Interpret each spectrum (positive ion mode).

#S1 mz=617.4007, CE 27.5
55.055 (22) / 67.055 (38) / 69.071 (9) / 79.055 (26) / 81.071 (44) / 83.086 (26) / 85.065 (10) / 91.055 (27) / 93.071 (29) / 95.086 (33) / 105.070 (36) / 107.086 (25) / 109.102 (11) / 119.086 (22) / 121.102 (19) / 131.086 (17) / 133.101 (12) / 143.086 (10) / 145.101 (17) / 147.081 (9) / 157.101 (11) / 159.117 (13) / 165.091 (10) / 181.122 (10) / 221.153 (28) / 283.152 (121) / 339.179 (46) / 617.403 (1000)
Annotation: C34H58NaO8+; most likely C34H58O8 as [M+Na]+. No structure assigned. (p = 0.77).
Assigned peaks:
- 55.055: C4H7+
- 67.055: C5H7+
- 69.071: C5H9+
- 79.055: C6H7+
- 81.071: C6H9+
- 83.086: C6H11+
- 85.065: C5H9O+
- 91.055: C7H7+
- 93.071: C7H9+
- 95.086: C7H11+
- 105.070: C8H9+
- 107.086: C8H11+
- 109.102: C8H13+
- 119.086: C9H11+
- 121.102: C9H13+
- 131.086: C10H11+
- 133.101: C10H13+
- 143.086: C11H11+
- 145.101: C11H13+
- 147.081: C10H11O+
- 157.101: C12H13+
- 159.117: C12H15+
- 165.091: C10H13O2+
- 181.122: C11H17O2+
- 221.153: C14H21O2+
- 283.152: C13H24NaO5+
- 339.179: C16H28NaO6+
- 617.403: C34H58NaO8+ (precursor)

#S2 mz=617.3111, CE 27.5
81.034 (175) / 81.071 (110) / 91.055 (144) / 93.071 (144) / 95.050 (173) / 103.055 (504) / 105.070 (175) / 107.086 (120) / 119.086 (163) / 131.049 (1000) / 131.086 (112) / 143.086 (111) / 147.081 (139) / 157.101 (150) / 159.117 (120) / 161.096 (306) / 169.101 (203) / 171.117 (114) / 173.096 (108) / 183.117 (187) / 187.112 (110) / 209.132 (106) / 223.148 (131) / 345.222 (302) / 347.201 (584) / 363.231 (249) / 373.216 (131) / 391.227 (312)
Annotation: C37H45O8+; most likely C37H44O8 as [M+H]+. No structure assigned. (p = 0.83).
Structure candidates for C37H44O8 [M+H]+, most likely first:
- CC(=O)OC1CC2C(C)(C3=CCC(c4ccoc4)C31C)C(O)C1OCC3(C)C(O)CC(OC(=O)C=Cc4ccccc4)C2(C)C13, p=0.37
- CC(=O)OC1CC(O)C2(C)COC3C(O)C4(C)C5=CCC(c6ccoc6)C5(C)C(OC(=O)C=Cc5ccccc5)CC4C1(C)C32, p=0.06
- none of these, p=0.57
Assigned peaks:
- 81.034: C5H5O+
- 81.071: C6H9+
- 91.055: C7H7+
- 93.071: C7H9+
- 95.050: C6H7O+
- 103.055: C8H7+
- 105.070: C8H9+
- 107.086: C8H11+
- 119.086: C9H11+
- 131.049: C9H7O+
- 131.086: C10H11+
- 143.086: C11H11+
- 147.081: C10H11O+
- 157.101: C12H13+
- 159.117: C12H15+
- 161.096: C11H13O+
- 169.101: C13H13+
- 171.117: C13H15+
- 173.096: C12H13O+
- 183.117: C14H15+
- 187.112: C13H15O+
- 209.132: C16H17+
- 223.148: C17H19+
- 345.222: C25H29O+
- 347.201: C24H27O2+
- 373.216: C26H29O2+
- 391.227: C26H31O3+

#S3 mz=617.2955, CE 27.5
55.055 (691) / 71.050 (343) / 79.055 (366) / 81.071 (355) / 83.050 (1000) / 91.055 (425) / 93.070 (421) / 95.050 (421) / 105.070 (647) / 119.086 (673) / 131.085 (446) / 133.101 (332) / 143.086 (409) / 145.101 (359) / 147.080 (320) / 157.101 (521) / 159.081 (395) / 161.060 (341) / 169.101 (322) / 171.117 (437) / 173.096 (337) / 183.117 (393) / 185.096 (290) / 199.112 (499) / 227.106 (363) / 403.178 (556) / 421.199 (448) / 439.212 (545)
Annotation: C33H45O11+; most likely C33H44O11 as [M+H]+. No structure assigned. (p = 0.90).
Assigned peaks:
- 55.055: C4H7+
- 71.050: C4H7O+
- 79.055: C6H7+
- 81.071: C6H9+
- 83.050: C5H7O+
- 91.055: C7H7+
- 93.070: C7H9+
- 95.050: C6H7O+
- 105.070: C8H9+
- 119.086: C9H11+
- 131.085: C10H11+
- 133.101: C10H13+
- 143.086: C11H11+
- 145.101: C11H13+
- 147.080: C10H11O+
- 157.101: C12H13+
- 159.081: C11H11O+
- 161.060: C10H9O2+
- 169.101: C13H13+
- 171.117: C13H15+
- 173.096: C12H13O+
- 183.117: C14H15+
- 185.096: C13H13O+
- 199.112: C14H15O+
- 227.106: C15H15O2+
- 439.212: C26H31O6+

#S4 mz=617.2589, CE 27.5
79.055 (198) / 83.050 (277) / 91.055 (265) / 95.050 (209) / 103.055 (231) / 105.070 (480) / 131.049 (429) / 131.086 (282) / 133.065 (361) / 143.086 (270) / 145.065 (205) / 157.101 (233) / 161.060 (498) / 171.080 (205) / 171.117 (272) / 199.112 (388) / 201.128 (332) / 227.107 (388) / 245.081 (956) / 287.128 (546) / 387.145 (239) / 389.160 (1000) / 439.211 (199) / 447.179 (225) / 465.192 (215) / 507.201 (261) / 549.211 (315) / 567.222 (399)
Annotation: Tentative composition C32H41O12+. (p = 0.82).
Assigned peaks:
- 79.055: C6H7+
- 83.050: C5H7O+
- 91.055: C7H7+
- 95.050: C6H7O+
- 103.055: C8H7+
- 105.070: C8H9+
- 131.049: C9H7O+
- 131.086: C10H11+
- 133.065: C9H9O+
- 143.086: C11H11+
- 145.065: C10H9O+
- 157.101: C12H13+
- 161.060: C10H9O2+
- 171.080: C12H11O+
- 171.117: C13H15+
- 199.112: C14H15O+
- 201.128: C14H17O+
- 227.107: C15H15O2+
- 245.081: C14H13O4+
- 287.128: C17H19O4+
- 387.145: C21H23O7+
- 389.160: C21H25O7+
- 465.192: C27H29O7+

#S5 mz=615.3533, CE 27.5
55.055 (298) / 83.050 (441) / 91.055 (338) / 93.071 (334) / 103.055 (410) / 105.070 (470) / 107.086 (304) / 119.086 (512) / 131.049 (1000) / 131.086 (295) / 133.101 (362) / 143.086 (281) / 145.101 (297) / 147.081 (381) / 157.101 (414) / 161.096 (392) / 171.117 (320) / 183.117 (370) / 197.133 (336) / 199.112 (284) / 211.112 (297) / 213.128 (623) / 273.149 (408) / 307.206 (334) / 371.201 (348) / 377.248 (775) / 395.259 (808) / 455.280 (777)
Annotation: Tentative composition C35H51O9+. (p = 0.81).
Assigned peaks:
- 55.055: C4H7+
- 83.050: C5H7O+
- 91.055: C7H7+
- 93.071: C7H9+
- 103.055: C8H7+
- 105.070: C8H9+
- 107.086: C8H11+
- 119.086: C9H11+
- 131.049: C9H7O+
- 131.086: C10H11+
- 133.101: C10H13+
- 143.086: C11H11+
- 145.101: C11H13+
- 147.081: C10H11O+
- 157.101: C12H13+
- 161.096: C11H13O+
- 171.117: C13H15+
- 183.117: C14H15+
- 197.133: C15H17+
- 199.112: C14H15O+
- 211.112: C15H15O+
- 213.128: C15H17O+
- 273.149: C17H21O3+
- 307.206: C22H27O+
- 377.248: C26H33O2+
- 395.259: C26H35O3+
- 455.280: C28H39O5+

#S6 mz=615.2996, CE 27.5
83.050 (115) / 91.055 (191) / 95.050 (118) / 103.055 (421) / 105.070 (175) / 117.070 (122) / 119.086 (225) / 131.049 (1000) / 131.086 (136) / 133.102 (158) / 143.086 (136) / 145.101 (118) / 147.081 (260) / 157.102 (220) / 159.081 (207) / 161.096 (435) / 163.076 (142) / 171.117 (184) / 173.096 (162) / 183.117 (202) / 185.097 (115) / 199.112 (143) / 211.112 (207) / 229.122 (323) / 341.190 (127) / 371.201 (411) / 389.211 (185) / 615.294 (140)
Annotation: Formula candidates: C34H47O8S+ 0.19. Small ions: 171.117 C13H15+, 157.102 C12H13+, 145.101 C11H13+, 143.086 C11H11+, 133.102 C10H13+, 131.086 C10H11+, 119.086 C9H11+, 117.070 C9H9+, 105.070 C8H9+, 103.055 C8H7+, 95.050 C6H7O+, 91.055 C7H7+. Possible markers: 91.055 (benzyl or tropylium).

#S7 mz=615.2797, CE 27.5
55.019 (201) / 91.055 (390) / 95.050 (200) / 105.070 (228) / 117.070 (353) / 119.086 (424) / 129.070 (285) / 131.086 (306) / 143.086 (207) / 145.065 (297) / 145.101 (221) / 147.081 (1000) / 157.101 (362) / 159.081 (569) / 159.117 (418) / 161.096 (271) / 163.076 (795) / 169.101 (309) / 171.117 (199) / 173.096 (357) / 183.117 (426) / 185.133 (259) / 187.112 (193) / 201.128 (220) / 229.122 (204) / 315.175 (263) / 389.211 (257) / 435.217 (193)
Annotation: Tentatively COC(=O)CC1C2(C)C3=C(C)C(c4ccoc4)CC3OC2C(OC(C)=O)C2C(C)(C=O)C(OC(C)=O)CC(OC(C)=O)C21C (C33H42O11, [M+H]+). (p = 0.63).
Structure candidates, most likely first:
- COC(=O)CC1C2(C)C3=C(C)C(c4ccoc4)CC3OC2C(OC(C)=O)C2C(C)(C=O)C(OC(C)=O)CC(OC(C)=O)C21C as [M+H]+, p=0.63
- COC(=O)C1(C)C(O)CC(OC(C)=O)C2(C)C1CC(OC(C)=O)C1(C)C2C(O)C(OC(C)=O)C2(C)C(c3ccoc3)CC3OC321 as [M+H-H2O]+, p=0.04
- none of these, p=0.33
Assigned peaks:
- 55.019: C3H3O+
- 91.055: C7H7+
- 95.050: C6H7O+
- 105.070: C8H9+
- 117.070: C9H9+
- 119.086: C9H11+
- 129.070: C10H9+
- 131.086: C10H11+
- 143.086: C11H11+
- 145.065: C10H9O+
- 145.101: C11H13+
- 147.081: C10H11O+
- 157.101: C12H13+
- 159.081: C11H11O+
- 159.117: C12H15+
- 161.096: C11H13O+
- 163.076: C10H11O2+
- 169.101: C13H13+
- 171.117: C13H15+
- 173.096: C12H13O+
- 183.117: C14H15+
- 185.133: C14H17+
- 187.112: C13H15O+
- 201.128: C14H17O+
- 229.122: C15H17O2+
- 315.175: C23H23O+
- 389.211: C26H29O3+
- 435.217: C27H31O5+

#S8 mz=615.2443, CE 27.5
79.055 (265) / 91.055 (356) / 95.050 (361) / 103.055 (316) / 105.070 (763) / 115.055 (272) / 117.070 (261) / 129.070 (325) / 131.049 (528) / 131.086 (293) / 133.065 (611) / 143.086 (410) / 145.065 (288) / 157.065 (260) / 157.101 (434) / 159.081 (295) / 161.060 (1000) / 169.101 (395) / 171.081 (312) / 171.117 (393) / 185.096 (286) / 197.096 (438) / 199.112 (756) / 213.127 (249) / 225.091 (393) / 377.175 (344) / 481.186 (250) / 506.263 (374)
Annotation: Tentative composition C32H39O12+. (p = 0.80).
Structure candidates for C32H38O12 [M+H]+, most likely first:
- Coloradocin, COC1CC2C=CC3CC4OC2(C(C)=CC2COC(=O)CCC5=C(C=COCC(O)C2OC1=O)C(=O)OC5=O)C3C(O)C4C, p=0.19
- COC1CC2C=CC3CC4OC2(C(C)=CC2OCC(=O)CCC5=C(C=COCC(O)C2OC1=O)C(=O)OC5=O)C3C(O)C4C, p=0.03
- none of these, p=0.78
Assigned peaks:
- 79.055: C6H7+
- 91.055: C7H7+
- 95.050: C6H7O+
- 103.055: C8H7+
- 105.070: C8H9+
- 115.055: C9H7+
- 117.070: C9H9+
- 129.070: C10H9+
- 131.049: C9H7O+
- 131.086: C10H11+
- 133.065: C9H9O+
- 143.086: C11H11+
- 145.065: C10H9O+
- 157.065: C11H9O+
- 157.101: C12H13+
- 159.081: C11H11O+
- 161.060: C10H9O2+
- 169.101: C13H13+
- 171.081: C12H11O+
- 171.117: C13H15+
- 185.096: C13H13O+
- 197.096: C14H13O+
- 199.112: C14H15O+
- 213.127: C15H17O+
- 225.091: C15H13O2+
- 377.175: C24H25O4+
- 481.186: C27H29O8+

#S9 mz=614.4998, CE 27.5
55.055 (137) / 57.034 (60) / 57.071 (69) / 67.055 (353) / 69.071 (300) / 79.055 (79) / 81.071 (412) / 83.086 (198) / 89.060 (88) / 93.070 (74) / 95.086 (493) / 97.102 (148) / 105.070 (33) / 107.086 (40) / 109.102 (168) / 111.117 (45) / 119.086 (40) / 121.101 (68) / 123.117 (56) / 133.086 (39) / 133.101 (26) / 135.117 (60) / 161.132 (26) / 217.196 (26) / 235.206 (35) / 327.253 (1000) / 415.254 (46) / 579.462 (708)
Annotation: Tentatively Annonacin, CCCCCCCCCCCCC(O)C1CCC(C(O)CCCCC(O)CCCCCC(O)CC2=CC(C)OC2=O)O1 or a related isomer (C35H64O7, [M+NH4]+). Class: Fatty Acyls. (p = 0.52).
Structure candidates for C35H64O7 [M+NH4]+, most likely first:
- Annonacin, CCCCCCCCCCCCC(O)C1CCC(C(O)CCCCC(O)CCCCCC(O)CC2=CC(C)OC2=O)O1, p=0.24
- Goniothalamicin, CCCCCCCCCCCCCCC(O)C1CCC(C(O)CCC(O)CCCCCC(O)CC2=CC(C)OC2=O)O1, p=0.10
- none of these, p=0.66
Assigned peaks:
- 55.055: C4H7+
- 57.034: C3H5O+
- 57.071: C4H9+
- 67.055: C5H7+
- 69.071: C5H9+
- 79.055: C6H7+
- 81.071: C6H9+
- 83.086: C6H11+
- 93.070: C7H9+
- 95.086: C7H11+
- 97.102: C7H13+
- 107.086: C8H11+
- 109.102: C8H13+
- 111.117: C8H15+
- 119.086: C9H11+
- 121.101: C9H13+
- 123.117: C9H15+
- 135.117: C10H15+
- 327.253: C19H35O4+
- 579.462: C35H63O6+ (loss of H2O + NH3)

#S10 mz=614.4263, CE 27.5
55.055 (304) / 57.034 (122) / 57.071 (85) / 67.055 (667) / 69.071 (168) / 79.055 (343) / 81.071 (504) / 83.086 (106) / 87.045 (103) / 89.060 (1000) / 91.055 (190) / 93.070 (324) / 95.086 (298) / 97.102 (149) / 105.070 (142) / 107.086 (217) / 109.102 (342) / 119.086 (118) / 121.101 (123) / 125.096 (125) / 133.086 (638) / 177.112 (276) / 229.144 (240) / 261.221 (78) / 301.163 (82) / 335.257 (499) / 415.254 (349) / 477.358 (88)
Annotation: Tentative composition C33H60NO9+. (p = 0.59).
Assigned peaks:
- 55.055: C4H7+
- 57.034: C3H5O+
- 57.071: C4H9+
- 67.055: C5H7+
- 69.071: C5H9+
- 79.055: C6H7+
- 81.071: C6H9+
- 83.086: C6H11+
- 87.045: C4H7O2+
- 91.055: C7H7+
- 93.070: C7H9+
- 95.086: C7H11+
- 97.102: C7H13+
- 105.070: C8H9+
- 107.086: C8H11+
- 109.102: C8H13+
- 119.086: C9H11+
- 121.101: C9H13+
- 125.096: C8H13O+
- 229.144: C12H21O4+
- 261.221: C18H29O+
- 477.358: C29H49O5+

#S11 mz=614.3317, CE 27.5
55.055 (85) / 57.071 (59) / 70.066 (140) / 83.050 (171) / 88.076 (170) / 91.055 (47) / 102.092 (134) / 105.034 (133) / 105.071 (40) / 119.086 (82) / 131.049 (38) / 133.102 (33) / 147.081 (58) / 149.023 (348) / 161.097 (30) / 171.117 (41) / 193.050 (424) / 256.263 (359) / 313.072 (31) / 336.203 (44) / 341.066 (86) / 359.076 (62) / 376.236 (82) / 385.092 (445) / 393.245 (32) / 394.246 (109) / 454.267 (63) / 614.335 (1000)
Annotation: Small ions: 171.117 C13H15+, 133.102 C10H13+, 119.086 C9H11+, 105.071 C8H9+, 102.092 C5H12NO+, 91.055 C7H7+, 88.076 C4H10NO+, 83.050 C5H7O+.

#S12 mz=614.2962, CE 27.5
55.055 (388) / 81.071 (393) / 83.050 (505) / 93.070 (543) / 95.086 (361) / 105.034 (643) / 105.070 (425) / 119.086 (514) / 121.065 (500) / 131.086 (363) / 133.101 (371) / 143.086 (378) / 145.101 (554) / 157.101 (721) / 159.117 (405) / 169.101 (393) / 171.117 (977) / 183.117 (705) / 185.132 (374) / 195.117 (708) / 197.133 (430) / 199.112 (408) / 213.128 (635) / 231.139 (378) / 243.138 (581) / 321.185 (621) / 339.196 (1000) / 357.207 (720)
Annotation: C33H44NO10+; most likely C33H40O10 as [M+NH4]+. No structure assigned. (p = 0.86).
Assigned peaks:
- 55.055: C4H7+
- 81.071: C6H9+
- 83.050: C5H7O+
- 93.070: C7H9+
- 95.086: C7H11+
- 105.034: C7H5O+
- 105.070: C8H9+
- 119.086: C9H11+
- 121.065: C8H9O+
- 131.086: C10H11+
- 133.101: C10H13+
- 143.086: C11H11+
- 145.101: C11H13+
- 157.101: C12H13+
- 159.117: C12H15+
- 169.101: C13H13+
- 171.117: C13H15+
- 183.117: C14H15+
- 185.132: C14H17+
- 195.117: C15H15+
- 197.133: C15H17+
- 199.112: C14H15O+
- 213.128: C15H17O+
- 231.139: C15H19O2+
- 243.138: C16H19O2+
- 321.185: C22H25O2+
- 339.196: C22H27O3+
- 357.207: C22H29O4+

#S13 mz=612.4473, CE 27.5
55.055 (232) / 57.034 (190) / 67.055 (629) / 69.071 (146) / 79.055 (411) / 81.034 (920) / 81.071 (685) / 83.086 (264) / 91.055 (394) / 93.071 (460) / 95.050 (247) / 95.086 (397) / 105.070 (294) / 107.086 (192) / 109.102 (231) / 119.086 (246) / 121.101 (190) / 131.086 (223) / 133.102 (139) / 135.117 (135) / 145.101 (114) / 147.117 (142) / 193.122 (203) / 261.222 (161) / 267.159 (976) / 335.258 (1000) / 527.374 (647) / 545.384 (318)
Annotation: C34H62NO8+; most likely C34H58O8 as [M+NH4]+. No structure assigned. (p = 0.81).
Assigned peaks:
- 55.055: C4H7+
- 57.034: C3H5O+
- 67.055: C5H7+
- 69.071: C5H9+
- 79.055: C6H7+
- 81.034: C5H5O+
- 81.071: C6H9+
- 83.086: C6H11+
- 91.055: C7H7+
- 93.071: C7H9+
- 95.050: C6H7O+
- 95.086: C7H11+
- 105.070: C8H9+
- 107.086: C8H11+
- 109.102: C8H13+
- 119.086: C9H11+
- 121.101: C9H13+
- 131.086: C10H11+
- 133.102: C10H13+
- 135.117: C10H15+
- 145.101: C11H13+
- 147.117: C11H15+
- 193.122: C12H17O2+
- 261.222: C18H29O+
- 267.159: C15H23O4+
- 335.258: C21H35O3+
- 527.374: C33H51O5+ (loss of CH11NO3)
- 545.384: C33H53O6+ (loss of CH9NO2)

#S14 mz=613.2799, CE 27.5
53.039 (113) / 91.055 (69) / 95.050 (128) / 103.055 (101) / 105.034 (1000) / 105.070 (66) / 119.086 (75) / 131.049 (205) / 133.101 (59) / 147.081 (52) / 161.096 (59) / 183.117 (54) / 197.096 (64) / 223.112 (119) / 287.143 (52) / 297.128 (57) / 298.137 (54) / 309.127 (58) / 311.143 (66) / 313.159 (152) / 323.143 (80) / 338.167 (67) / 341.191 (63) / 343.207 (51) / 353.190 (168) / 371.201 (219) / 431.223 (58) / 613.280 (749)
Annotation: Tentative composition C37H41O8+. (p = 0.59).
Assigned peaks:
- 53.039: C4H5+
- 91.055: C7H7+
- 95.050: C6H7O+
- 103.055: C8H7+
- 105.034: C7H5O+
- 105.070: C8H9+
- 119.086: C9H11+
- 131.049: C9H7O+
- 133.101: C10H13+
- 147.081: C10H11O+
- 161.096: C11H13O+
- 183.117: C14H15+
- 197.096: C14H13O+
- 223.112: C16H15O+
- 287.143: C21H19O+
- 297.128: C22H17O+
- 309.127: C23H17O+
- 313.159: C23H21O+
- 323.143: C24H19O+
- 341.191: C25H25O+
- 343.207: C25H27O+
- 353.190: C26H25O+
- 371.201: C26H27O2+
- 431.223: C28H31O4+
- 613.280: C37H41O8+ (precursor)

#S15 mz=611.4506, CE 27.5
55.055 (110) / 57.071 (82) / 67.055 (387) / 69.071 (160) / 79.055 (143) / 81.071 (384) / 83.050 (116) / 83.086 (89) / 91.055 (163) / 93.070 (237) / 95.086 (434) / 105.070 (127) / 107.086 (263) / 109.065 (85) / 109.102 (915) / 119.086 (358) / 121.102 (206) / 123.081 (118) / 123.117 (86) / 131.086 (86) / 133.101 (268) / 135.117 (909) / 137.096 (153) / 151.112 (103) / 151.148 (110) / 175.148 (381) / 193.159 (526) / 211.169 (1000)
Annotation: Formula candidates: C35H63O8+ 0.33. Small ions: 151.148 C11H19+, 151.112 C10H15O+, 137.096 C9H13O+, 135.117 C10H15+, 133.101 C10H13+, 131.086 C10H11+, 123.117 C9H15+, 123.081 C8H11O+, 121.102 C9H13+, 119.086 C9H11+, 109.102 C8H13+, 109.065 C7H9O+, 107.086 C8H11+, 105.070 C8H9+, 95.086 C7H11+, 93.070 C7H9+, 91.055 C7H7+, 83.086 C6H11+, 83.050 C5H7O+, 81.071 C6H9+, 79.055 C6H7+. Possible markers: 91.055 (benzyl or tropylium).

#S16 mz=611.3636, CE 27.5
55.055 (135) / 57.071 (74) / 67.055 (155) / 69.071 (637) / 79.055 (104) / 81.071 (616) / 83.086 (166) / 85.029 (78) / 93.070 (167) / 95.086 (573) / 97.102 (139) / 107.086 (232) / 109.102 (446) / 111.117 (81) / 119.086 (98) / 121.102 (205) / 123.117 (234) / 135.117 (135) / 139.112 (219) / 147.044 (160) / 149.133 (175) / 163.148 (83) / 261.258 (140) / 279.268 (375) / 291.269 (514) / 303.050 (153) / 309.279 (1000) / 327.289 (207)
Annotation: Tentative composition C29H55O13+. (p = 0.64).
Assigned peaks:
- 55.055: C4H7+
- 57.071: C4H9+
- 67.055: C5H7+
- 69.071: C5H9+
- 79.055: C6H7+
- 81.071: C6H9+
- 83.086: C6H11+
- 85.029: C4H5O2+
- 93.070: C7H9+
- 95.086: C7H11+
- 97.102: C7H13+
- 107.086: C8H11+
- 109.102: C8H13+
- 111.117: C8H15+
- 119.086: C9H11+
- 121.102: C9H13+
- 123.117: C9H15+
- 135.117: C10H15+
- 139.112: C9H15O+
- 147.044: C9H7O2+
- 149.133: C11H17+
- 163.148: C12H19+
- 261.258: C19H33+
- 279.268: C19H35O+
- 291.269: C20H35O+
- 309.279: C20H37O2+
- 327.289: C20H39O3+

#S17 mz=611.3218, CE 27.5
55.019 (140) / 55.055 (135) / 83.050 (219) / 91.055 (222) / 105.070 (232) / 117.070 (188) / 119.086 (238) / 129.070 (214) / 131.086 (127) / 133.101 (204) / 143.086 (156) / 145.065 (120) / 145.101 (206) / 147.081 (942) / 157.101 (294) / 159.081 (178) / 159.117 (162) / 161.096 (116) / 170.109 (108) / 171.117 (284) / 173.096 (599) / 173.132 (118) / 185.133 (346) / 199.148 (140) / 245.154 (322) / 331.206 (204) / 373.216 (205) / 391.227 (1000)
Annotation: C35H47O9+; most likely C35H46O9 as [M+H]+. No structure assigned. (p = 0.71).
Assigned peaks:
- 55.019: C3H3O+
- 55.055: C4H7+
- 83.050: C5H7O+
- 91.055: C7H7+
- 105.070: C8H9+
- 117.070: C9H9+
- 119.086: C9H11+
- 129.070: C10H9+
- 131.086: C10H11+
- 133.101: C10H13+
- 143.086: C11H11+
- 145.065: C10H9O+
- 145.101: C11H13+
- 147.081: C10H11O+
- 157.101: C12H13+
- 159.081: C11H11O+
- 159.117: C12H15+
- 161.096: C11H13O+
- 170.109: C13H14+•
- 171.117: C13H15+
- 173.096: C12H13O+
- 173.132: C13H17+
- 185.133: C14H17+
- 199.148: C15H19+
- 245.154: C16H21O2+
- 331.206: C24H27O+
- 373.216: C26H29O2+
- 391.227: C26H31O3+

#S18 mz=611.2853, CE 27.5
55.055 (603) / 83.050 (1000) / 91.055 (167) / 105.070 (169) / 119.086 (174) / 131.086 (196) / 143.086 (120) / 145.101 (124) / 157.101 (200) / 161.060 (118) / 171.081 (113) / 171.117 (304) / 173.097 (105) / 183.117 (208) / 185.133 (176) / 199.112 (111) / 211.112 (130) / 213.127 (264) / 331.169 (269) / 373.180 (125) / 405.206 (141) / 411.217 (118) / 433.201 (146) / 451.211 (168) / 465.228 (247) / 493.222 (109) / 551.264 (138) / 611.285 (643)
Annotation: Tentative composition C34H43O10+. (p = 0.90).
Assigned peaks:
- 55.055: C4H7+
- 83.050: C5H7O+
- 91.055: C7H7+
- 105.070: C8H9+
- 119.086: C9H11+
- 131.086: C10H11+
- 143.086: C11H11+
- 145.101: C11H13+
- 157.101: C12H13+
- 161.060: C10H9O2+
- 171.081: C12H11O+
- 171.117: C13H15+
- 173.097: C12H13O+
- 183.117: C14H15+
- 185.133: C14H17+
- 199.112: C14H15O+
- 211.112: C15H15O+
- 213.127: C15H17O+
- 331.169: C23H23O2+
- 373.180: C25H25O3+
- 405.206: C26H29O4+
- 411.217: C25H31O5+
- 433.201: C27H29O5+
- 465.228: C28H33O6+
- 493.222: C29H33O7+
- 551.264: C32H39O8+ (loss of C2H4O2)
- 611.285: C34H43O10+ (precursor)

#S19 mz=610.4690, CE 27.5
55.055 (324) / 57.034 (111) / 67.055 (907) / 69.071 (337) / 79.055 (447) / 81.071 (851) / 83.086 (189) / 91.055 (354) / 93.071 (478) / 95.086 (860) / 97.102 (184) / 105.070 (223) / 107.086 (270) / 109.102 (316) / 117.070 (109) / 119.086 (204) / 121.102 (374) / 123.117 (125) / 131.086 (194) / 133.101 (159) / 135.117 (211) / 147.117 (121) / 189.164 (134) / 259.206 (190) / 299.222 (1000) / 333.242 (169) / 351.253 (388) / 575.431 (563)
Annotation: Small ions: 147.117 C11H15+, 135.117 C10H15+, 133.101 C10H13+, 131.086 C10H11+, 123.117 C9H15+, 121.102 C9H13+, 119.086 C9H11+, 117.070 C9H9+, 109.102 C8H13+, 107.086 C8H11+, 105.070 C8H9+, 97.102 C7H13+, 95.086 C7H11+, 93.071 C7H9+, 91.055 C7H7+, 83.086 C6H11+. Possible markers: 91.055 (benzyl or tropylium).

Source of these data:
Source given for the study: Melia azedarach
MS platform: Q Exactive
Project: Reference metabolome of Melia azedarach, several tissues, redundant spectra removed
